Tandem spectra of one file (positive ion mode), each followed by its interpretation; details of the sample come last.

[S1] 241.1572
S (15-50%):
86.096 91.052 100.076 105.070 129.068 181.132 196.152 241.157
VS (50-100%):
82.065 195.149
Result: Tentative composition C12H21N2O3+. This scan alone may not settle the call. (p = 0.79). Elutes at 2.5 min.
Peaks:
  241.157: C12H21N2O3+ precursor
  195.149: C11H19N2O+ (loss of CH2O2)
  105.070: C8H9+
  100.076: C5H10NO+
  86.096: C5H12N+
  82.065: C5H8N+

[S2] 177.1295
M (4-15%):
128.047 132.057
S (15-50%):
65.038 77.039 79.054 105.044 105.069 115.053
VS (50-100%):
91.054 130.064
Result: Fragments with one fitting formula: 79.054 C6H7+. No confident formula. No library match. Elutes at 3.2 min.

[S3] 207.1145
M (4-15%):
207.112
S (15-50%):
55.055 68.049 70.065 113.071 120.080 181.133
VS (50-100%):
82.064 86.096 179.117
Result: Likely formula C11H14N2O2 ([M+H]+, ion C11H15N2O2+). (p = 0.83). Elutes at 2.6 min.
Peaks:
  207.112: C11H15N2O2+ precursor
  179.117: C10H15N2O+ (loss of CO)
  120.080: C8H10N+ (loss of C3H5NO2)
  113.071: C5H9N2O+ (loss of C6H6O)
  86.096: C5H12N+
  82.064: C5H8N+
  70.065: C4H8N+
  68.049: C4H6N+
  55.055: C4H7+

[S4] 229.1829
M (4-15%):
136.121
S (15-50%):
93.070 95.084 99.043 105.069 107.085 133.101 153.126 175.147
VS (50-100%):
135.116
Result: Likely formula C13H24O3 ([M+H]+, ion C13H25O3+). (p = 0.86). Elutes at 2.1 min.
Peaks:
  175.147: C13H19+ (loss of 3 H2O)
  153.126: C10H17O+ (loss of C3H8O2)
  135.116: C10H15+ (loss of C3H10O3)
  133.101: C10H13+ (loss of C3H12O3)
  107.085: C8H11+
  105.069: C8H9+
  99.043: C5H7O2+
  95.084: C7H11+
  93.070: C7H9+

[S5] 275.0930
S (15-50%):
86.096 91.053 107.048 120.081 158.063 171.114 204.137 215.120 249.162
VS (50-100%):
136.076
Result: Fragments with one fitting formula: 136.076 C8H10NO+, 120.081 C8H10N+, 91.053 C7H7+. Commonly read as 136.076 (tyrosine immonium), 120.081 (phenylalanine immonium), 91.053 (benzyl or tropylium), though other structures fit. No confident formula. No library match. Elutes at 2.2 min.

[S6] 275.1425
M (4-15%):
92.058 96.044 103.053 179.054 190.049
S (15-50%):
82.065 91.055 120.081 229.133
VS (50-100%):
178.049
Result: Tentative composition C15H19N2O3+. (p = 0.58). Elutes at 2.9 min.
Peaks:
  229.133: C14H17N2O+ (loss of CH2O2)
  190.049: C10H8NO3+ (loss of C5H11N)
  178.049: C9H8NO3+ (loss of C6H11N)
  120.081: C8H10N+
  96.044: C5H6NO+
  91.055: C7H7+
  82.065: C5H8N+

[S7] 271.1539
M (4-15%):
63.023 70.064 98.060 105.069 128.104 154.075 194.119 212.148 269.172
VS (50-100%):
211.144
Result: Fragments with one fitting formula: 105.069 C8H9+, 98.060 C5H8NO+, 63.023 C5H3+. No confident formula. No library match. Elutes at 2.4 min.

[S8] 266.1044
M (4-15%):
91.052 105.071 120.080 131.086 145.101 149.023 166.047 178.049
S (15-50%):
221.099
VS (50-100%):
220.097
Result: Likely formula C13H15NO5 ([M+H]+, ion C13H16NO5+). (p = 0.83). Elutes at 2.3 min.
Peaks:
  220.097: C12H14NO3+ (loss of CH2O2)
  178.049: C9H8NO3+ (loss of C4H8O2)
  149.023: C8H5O3+
  145.101: C11H13+
  131.086: C10H11+
  120.080: C8H10N+
  105.071: C8H9+

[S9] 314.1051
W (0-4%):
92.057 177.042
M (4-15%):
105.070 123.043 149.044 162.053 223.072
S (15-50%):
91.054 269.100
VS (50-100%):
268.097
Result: Likely formula C17H15NO5 ([M+H]+, ion C17H16NO5+). (p = 0.81). Elutes at 3.2 min.
Peaks:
  268.097: C16H14NO3+ (loss of CH2O2)
  149.044: C5H9O5+
  123.043: C7H7O2+
  105.070: C8H9+
  91.054: C7H7+

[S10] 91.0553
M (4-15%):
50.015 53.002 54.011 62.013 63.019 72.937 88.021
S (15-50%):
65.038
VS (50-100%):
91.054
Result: Tentative composition C7H7+. Elutes at 2.8 min.

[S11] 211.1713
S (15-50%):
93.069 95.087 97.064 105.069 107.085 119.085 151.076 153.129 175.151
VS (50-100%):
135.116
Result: No confident formula. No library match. Elutes at 1.9 min.

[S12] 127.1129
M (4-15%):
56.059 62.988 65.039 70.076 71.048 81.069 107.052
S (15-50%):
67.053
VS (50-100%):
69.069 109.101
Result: Likely formula C8H14O ([M+H]+, ion C8H15O+). (p = 0.88). Elutes at 2.1 min.
Peaks:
  109.101: C8H13+ (loss of H2O)
  81.069: C6H9+ (loss of C2H6O)
  71.048: C4H7O+ (loss of C4H8)
  69.069: C5H9+ (loss of C3H6O)
  67.053: C5H7+ (loss of C3H8O)
  65.039: C5H5+ (loss of C3H10O)

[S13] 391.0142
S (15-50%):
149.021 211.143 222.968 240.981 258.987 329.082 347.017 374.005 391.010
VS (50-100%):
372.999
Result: Neutral losses: H2O to 372.999. No confident formula. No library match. Elutes at 2.4 min.

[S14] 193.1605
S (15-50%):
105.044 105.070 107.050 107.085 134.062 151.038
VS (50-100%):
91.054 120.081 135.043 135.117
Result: Fragments with one fitting formula: 135.117 C10H15+, 107.050 C7H7O+, 105.070 C8H9+, 91.054 C7H7+. Commonly read as 91.054 (benzyl or tropylium), though other structures fit. No confident formula. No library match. Elutes at 2.0 min.

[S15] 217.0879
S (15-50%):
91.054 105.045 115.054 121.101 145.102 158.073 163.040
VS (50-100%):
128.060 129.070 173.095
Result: Ion formula C13H13O3+; adduct and structure open. Elutes at 3.2 min.

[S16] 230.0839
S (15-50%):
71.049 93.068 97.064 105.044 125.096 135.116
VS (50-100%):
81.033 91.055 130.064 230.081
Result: Tentative composition C13H12NO3+. Another ion of the same compound would help confirm this. Some main peaks are unassigned, so the spectrum may be mixed. Elutes at 2.5 min.

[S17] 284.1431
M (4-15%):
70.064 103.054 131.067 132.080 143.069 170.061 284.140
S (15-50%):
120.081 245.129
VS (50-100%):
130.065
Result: Likely cyclo(L-Trp-L-Pro), O=C1NC(Cc2c[nH]c3ccccc23)C(=O)N2CCCC12 or a close isomer (C16H17N3O2, [M+H]+). Likely class: Carboxylic acids and derivatives. (p = 0.76). Elutes at 3.1 min.
Peaks:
  284.140: C16H18N3O2+ precursor
  245.129: C14H17N2O2+ (loss of C2HN)
  170.061: C11H8NO+
  132.080: C9H10N+
  130.065: C9H8N+
  120.081: C8H10N+
  103.054: C8H7+
  70.064: C4H8N+
Possible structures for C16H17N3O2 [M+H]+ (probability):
  cyclo(L-Trp-L-Pro), O=C1NC(Cc2c[nH]c3ccccc23)C(=O)N2CCCC12 0.76
  CC=C1C(=O)NC(Cc2c[nH]c3ccccc23)C(=O)N1C 0.04
  not listed 0.20

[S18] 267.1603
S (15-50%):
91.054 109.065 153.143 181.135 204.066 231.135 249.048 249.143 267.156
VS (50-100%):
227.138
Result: Neutral losses: 2 H2O to 231.135. Fragments with one fitting formula: 109.065 C7H9O+, 91.054 C7H7+. Commonly read as 91.054 (benzyl or tropylium), though other structures fit. No confident formula. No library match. Elutes at 1.8 min.

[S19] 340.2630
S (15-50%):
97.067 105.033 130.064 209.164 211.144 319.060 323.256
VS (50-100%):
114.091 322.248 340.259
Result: Likely formula C18H33N3O3 ([M+H]+, ion C18H34N3O3+). (p = 0.79). Elutes at 2.7 min.
Peaks:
  340.259: C18H34N3O3+ precursor
  323.256: C18H33N3O2+•
  322.248: C18H32N3O2+ (loss of H2O)
  211.144: C11H19N2O2+
  209.164: C12H21N2O+
  130.064: C9H8N+
  114.091: C6H12NO+
  105.033: C7H5O+
Possible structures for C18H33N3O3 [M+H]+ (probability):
  O=C1CCCCCNC(=O)CCCCCNC(=O)CCCCCN1 0.38
  not listed 0.62

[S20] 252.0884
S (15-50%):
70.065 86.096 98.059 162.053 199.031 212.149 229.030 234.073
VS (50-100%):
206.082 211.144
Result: Likely formula C12H13NO5 ([M+H]+, ion C12H14NO5+). Some main peaks are unassigned, so the spectrum may be mixed. Elutes at 2.4 min.

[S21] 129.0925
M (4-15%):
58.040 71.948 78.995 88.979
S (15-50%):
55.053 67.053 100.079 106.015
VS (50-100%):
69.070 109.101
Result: Ion formula C7H13O2+; adduct and structure open. Some main peaks are unassigned, so the spectrum may be mixed. Elutes at 2.1 min.

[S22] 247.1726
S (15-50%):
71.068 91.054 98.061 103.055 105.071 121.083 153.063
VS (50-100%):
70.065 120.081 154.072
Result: No confident formula. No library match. Elutes at 3.2 min.

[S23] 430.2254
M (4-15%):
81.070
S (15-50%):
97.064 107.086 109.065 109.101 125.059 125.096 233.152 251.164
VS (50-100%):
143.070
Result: Fragments with one fitting formula: 125.096 C8H13O+, 109.101 C8H13+, 107.086 C8H11+, 81.070 C6H9+. Tentative formulas, best first: C24H32NO6+, score 0.48. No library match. Elutes at 2.8 min.

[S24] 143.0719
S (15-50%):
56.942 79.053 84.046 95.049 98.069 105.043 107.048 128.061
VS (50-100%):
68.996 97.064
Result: Neutral losses: 2 H2O to 107.048, CH2O2 to 97.064, CH2O2 + H2O to 79.053. No confident formula. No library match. Elutes at 2.7 min.

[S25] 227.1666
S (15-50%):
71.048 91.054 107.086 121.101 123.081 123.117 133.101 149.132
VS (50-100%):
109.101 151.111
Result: Likely formula C13H22O3 ([M+H]+, ion C13H23O3+). (p = 0.86). Elutes at 2.8 min.
Peaks:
  151.111: C10H15O+ (loss of C3H8O2)
  149.132: C11H17+ (loss of C2H6O3)
  133.101: C10H13+ (loss of C3H10O3)
  123.117: C9H15+
  123.081: C8H11O+
  121.101: C9H13+
  109.101: C8H13+
  107.086: C8H11+
  91.054: C7H7+
  71.048: C4H7O+
Possible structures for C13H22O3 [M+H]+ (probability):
  6,6-dimethyl-2,5,10-undecanetrione, CC(=O)CCCC(C)(C)C(=O)CCC(C)=O 0.19
  not listed 0.81

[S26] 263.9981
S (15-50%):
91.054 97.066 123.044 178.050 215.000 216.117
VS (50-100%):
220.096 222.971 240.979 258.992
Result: No confident formula. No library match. Elutes at 2.3 min.

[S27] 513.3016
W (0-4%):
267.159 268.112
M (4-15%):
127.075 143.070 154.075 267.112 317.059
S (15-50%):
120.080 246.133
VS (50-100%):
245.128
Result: Fragments with one fitting formula: 143.070 C7H11O3+, 120.080 C8H10N+. Commonly read as 120.080 (phenylalanine immonium), though other structures fit. No confident formula. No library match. Elutes at 3.0 min.

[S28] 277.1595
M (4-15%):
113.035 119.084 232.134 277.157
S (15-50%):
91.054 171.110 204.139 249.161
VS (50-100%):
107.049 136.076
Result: [M+H]+ of C15H20N2O3; a weak lead is Cyclo(Tyr-Leu), CC(C)CC1NC(=O)C(Cc2ccc(O)cc2)NC1=O or something close to it. Likely class: Carboxylic acids and derivatives. (p = 0.56). Elutes at 2.1 min.
Peaks:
  277.157: C15H21N2O3+ precursor
  249.161: C14H21N2O2+ (loss of CO)
  232.134: C14H18NO2+ (loss of CH3NO)
  204.139: C13H18NO+ (loss of C2H3NO2)
  136.076: C8H10NO+
  119.084: C9H11+
  113.035: C4H5N2O2+
  107.049: C7H7O+
  91.054: C7H7+
Possible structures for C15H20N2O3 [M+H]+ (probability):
  Cyclo(Tyr-Leu), CC(C)CC1NC(=O)C(Cc2ccc(O)cc2)NC1=O 0.56
  CCC(C)C1NC(=O)C(Cc2ccc(O)cc2)NC1=O 0.16
  not listed 0.28

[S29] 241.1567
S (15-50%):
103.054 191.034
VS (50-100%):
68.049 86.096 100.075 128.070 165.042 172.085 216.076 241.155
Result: Likely formula C12H20N2O3 ([M+H]+, ion C12H21N2O3+). Likely class: Carboxylic acids and derivatives. (p = 0.72). Elutes at 3.1 min.
Peaks:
  241.155: C12H21N2O3+ precursor
  128.070: C6H10NO2+
  103.054: C8H7+
  100.075: C5H10NO+
  86.096: C5H12N+
  68.049: C4H6N+

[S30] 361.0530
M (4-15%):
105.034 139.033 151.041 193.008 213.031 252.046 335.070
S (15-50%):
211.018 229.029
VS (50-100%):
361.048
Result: No confident formula. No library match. Elutes at 2.4 min.

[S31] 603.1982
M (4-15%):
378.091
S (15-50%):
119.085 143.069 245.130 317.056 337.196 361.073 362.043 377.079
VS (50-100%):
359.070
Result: Fragments with one fitting formula: 119.085 C9H11+. No confident formula. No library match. Elutes at 3.0 min.

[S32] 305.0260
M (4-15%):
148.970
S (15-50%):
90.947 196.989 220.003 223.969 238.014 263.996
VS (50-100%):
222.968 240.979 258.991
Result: No confident formula. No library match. Elutes at 2.4 min.

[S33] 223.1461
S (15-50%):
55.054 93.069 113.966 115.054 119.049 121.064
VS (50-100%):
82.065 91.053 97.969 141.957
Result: Tentative composition C12H19N2O2+. Some main peaks are unassigned, so the spectrum may be mixed. Elutes at 2.5 min.

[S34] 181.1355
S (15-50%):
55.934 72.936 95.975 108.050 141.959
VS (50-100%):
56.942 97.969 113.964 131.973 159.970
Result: Tentative composition C10H17N2O+. Some main peaks are unassigned, so the spectrum may be mixed. Elutes at 2.6 min.

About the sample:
Organism: Stachybotrys
Mass spectrometer: Xevo G2 Q-Tof
Treatment: alanine
Title: Stachybotrys at
